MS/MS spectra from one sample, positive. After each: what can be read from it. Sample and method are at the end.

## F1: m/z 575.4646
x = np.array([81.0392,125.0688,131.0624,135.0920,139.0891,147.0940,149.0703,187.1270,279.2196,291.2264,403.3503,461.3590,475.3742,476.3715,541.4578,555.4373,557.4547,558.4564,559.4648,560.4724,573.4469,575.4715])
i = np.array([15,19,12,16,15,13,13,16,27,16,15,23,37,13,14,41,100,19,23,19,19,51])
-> Low-mass fragments fit 135.0920 C8H11N2+. Tentative formulas, best first: C31H63N2O7+ (score 0.49, explains 60%). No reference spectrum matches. Retention 485 s.

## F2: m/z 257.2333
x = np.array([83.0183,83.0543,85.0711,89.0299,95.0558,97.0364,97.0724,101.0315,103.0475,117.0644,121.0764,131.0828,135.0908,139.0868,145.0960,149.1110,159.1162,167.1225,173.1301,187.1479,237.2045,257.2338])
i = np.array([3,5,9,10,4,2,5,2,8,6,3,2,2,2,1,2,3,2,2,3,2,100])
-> Formula: undetermined. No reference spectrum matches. Retention 445 s.

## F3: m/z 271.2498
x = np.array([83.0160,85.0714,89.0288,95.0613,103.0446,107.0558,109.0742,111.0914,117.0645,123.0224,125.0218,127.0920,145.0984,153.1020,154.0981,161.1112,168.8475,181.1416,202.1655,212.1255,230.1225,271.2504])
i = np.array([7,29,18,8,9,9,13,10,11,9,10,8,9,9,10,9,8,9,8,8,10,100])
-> Low-mass fragments fit 111.0914 C6H11N2+. Formula: undetermined. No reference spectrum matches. Retention 464 s.

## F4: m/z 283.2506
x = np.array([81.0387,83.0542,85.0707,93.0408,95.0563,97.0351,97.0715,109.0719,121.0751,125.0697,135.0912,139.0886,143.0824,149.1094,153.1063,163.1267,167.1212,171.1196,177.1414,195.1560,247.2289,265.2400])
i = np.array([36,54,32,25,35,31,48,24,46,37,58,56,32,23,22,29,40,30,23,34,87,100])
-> Neutral losses: 2 H2O to 247.2289. Formula: undetermined. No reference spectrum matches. Retention 451 s.

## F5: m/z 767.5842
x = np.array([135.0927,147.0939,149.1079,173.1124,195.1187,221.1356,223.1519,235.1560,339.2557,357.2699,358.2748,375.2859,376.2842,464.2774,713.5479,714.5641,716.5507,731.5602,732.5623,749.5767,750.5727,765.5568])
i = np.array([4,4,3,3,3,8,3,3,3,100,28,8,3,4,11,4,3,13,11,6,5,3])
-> Neutral losses: 2 H2O to 731.5602, 3 H2O to 713.5479. Formula: undetermined. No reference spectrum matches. Retention 467 s.

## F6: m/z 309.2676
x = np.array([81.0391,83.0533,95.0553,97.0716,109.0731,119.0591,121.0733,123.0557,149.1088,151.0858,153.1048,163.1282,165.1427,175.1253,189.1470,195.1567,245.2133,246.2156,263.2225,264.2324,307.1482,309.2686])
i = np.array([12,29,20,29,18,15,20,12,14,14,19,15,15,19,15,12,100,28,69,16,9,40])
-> Formula: undetermined. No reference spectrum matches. Retention 494 s.

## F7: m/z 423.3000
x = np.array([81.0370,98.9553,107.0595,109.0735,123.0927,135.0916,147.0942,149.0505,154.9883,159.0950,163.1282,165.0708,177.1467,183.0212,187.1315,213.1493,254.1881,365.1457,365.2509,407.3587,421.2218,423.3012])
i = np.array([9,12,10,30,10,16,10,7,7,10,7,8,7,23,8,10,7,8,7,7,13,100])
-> Low-mass fragments fit 135.0916 C8H11N2+. Formula: undetermined. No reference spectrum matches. Retention 467 s.

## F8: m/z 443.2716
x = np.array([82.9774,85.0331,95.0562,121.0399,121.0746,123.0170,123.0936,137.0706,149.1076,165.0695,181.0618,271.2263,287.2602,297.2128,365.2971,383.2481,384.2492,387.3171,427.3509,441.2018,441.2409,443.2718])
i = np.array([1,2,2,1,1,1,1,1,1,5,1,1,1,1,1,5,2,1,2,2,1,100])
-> Neutral losses: C2H4O2 to 383.2481, C6H10O4 to 297.2128. Low-mass fragments fit 149.1076 C9H13N2+. Formula: undetermined. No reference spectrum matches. Retention 449 s.

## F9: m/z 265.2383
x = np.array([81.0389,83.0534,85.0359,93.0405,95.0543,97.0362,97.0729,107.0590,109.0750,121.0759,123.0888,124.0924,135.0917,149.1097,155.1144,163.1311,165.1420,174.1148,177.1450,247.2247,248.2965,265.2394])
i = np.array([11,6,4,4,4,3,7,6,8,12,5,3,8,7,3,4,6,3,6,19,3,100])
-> Low-mass fragments fit 135.0917 C8H11N2+, 121.0759 C7H9N2+. Formula: undetermined. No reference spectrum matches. Retention 457 s.

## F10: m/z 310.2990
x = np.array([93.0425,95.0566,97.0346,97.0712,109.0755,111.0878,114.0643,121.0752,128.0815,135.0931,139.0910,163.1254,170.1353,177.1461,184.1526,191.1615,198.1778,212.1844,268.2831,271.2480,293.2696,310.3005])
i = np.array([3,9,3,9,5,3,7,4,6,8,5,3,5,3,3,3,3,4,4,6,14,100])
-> Low-mass fragments fit 109.0755 C6H9N2+. Formula: undetermined. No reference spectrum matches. Retention 462 s.

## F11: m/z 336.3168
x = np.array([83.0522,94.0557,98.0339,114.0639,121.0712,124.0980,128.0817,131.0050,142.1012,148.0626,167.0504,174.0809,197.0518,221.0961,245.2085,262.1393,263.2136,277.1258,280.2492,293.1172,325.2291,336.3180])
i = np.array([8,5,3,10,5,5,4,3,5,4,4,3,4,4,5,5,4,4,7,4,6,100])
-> Low-mass fragments fit 128.0817 C5H10N3O+. Formula: undetermined. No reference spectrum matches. Retention 465 s.

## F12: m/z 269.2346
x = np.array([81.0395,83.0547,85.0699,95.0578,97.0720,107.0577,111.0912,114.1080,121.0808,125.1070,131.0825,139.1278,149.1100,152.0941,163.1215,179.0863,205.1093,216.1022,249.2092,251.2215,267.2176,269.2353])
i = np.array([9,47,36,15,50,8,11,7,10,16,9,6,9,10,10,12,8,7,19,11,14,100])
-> Neutral losses: H2O to 251.2215. Low-mass fragments fit 125.1070 C7H13N2+, 111.0912 C6H11N2+. Formula: undetermined. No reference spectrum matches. Retention 448 s.

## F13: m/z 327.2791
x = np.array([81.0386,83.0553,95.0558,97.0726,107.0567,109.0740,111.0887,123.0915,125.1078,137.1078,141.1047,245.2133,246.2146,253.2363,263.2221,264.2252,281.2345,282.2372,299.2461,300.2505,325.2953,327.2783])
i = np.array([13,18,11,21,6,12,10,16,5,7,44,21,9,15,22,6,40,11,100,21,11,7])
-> Neutral losses: C2H4 to 299.2461, C2H6O to 281.2345. Low-mass fragments fit 137.1078 C8H13N2+, 125.1078 C7H13N2+, 123.0915 C7H11N2+. Formula: undetermined. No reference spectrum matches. Retention 454 s.

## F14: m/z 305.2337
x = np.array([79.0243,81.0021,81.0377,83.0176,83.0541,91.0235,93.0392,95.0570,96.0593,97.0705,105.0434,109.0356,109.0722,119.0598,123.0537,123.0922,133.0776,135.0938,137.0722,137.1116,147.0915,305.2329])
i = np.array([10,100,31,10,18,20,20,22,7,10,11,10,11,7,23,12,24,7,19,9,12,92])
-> Low-mass fragments fit 147.0915 C9H11N2+, 123.0922 C7H11N2+, 119.0598 C7H7N2+. Formula: undetermined. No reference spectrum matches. Retention 453 s.

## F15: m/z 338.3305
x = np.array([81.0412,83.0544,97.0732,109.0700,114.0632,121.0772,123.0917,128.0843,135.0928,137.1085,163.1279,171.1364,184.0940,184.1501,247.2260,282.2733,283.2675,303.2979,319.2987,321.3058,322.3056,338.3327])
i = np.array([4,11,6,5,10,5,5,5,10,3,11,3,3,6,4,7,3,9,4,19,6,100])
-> Low-mass fragments fit 123.0917 C7H11N2+. Formula: undetermined. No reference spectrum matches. Retention 492 s.

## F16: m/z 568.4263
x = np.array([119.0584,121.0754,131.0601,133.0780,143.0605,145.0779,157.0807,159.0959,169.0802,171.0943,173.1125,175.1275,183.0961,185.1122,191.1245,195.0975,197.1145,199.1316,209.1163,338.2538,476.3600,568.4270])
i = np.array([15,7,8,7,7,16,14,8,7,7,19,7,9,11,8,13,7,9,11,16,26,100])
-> Low-mass fragments fit 143.0605 C9H7N2+, 131.0601 C8H7N2+, 121.0754 C7H9N2+. Formula: undetermined. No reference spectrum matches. Retention 491 s.

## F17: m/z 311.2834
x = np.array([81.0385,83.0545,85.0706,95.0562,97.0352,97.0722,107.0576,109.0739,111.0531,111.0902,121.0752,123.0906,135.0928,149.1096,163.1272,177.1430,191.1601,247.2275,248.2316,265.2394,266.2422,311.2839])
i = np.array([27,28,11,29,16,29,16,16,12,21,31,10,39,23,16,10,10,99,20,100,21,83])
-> Neutral losses: C2H6O to 265.2394. Formula: undetermined. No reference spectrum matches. Retention 445 s.

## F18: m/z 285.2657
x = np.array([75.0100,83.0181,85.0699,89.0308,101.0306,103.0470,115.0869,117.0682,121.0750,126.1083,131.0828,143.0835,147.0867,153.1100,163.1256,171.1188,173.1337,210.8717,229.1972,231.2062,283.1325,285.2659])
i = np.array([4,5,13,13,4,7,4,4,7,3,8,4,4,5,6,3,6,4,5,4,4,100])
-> Low-mass fragments fit 115.0869 C5H11N2O+. Formula: undetermined. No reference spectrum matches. Retention 481 s.

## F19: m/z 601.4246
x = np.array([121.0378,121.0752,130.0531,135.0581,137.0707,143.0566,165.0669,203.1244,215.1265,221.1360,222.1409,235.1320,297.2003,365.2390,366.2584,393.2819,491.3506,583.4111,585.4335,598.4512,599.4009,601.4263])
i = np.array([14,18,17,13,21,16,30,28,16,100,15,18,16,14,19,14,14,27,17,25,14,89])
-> Neutral losses: H2O to 583.4111. Low-mass fragments fit 121.0752 C7H9N2+. Formula: undetermined. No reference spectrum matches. Retention 464 s.

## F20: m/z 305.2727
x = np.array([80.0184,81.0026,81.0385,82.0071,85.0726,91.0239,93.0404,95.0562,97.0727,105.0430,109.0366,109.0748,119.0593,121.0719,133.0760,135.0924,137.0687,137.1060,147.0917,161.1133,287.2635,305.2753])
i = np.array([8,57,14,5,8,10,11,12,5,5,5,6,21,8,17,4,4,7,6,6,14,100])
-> Formula: undetermined. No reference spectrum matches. Retention 456 s.

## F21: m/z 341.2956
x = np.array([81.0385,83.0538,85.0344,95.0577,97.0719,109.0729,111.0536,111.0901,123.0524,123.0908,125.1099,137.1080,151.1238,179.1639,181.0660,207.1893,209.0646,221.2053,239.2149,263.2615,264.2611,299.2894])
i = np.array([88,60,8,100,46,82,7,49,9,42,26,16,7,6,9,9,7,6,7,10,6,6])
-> Low-mass fragments fit 151.1238 C9H15N2+, 137.1080 C8H13N2+, 123.0908 C7H11N2+. Formula: undetermined. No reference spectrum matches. Retention 443 s.

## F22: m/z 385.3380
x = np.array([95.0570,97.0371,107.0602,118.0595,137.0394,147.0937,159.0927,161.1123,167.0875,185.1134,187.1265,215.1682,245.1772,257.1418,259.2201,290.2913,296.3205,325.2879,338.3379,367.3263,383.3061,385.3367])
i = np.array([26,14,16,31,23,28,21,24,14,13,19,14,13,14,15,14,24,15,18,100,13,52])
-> Neutral losses: H2O to 367.3263. Low-mass fragments fit 107.0602 C6H7N2+. Formula: undetermined. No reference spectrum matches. Retention 466 s.

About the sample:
Sample origin: Homo sapiens
Acquired on: maXis
Treatment: storage in 95% ethanol
Material: feces on swab
Data set: 20200205 FecalKit LCMS Evaluation
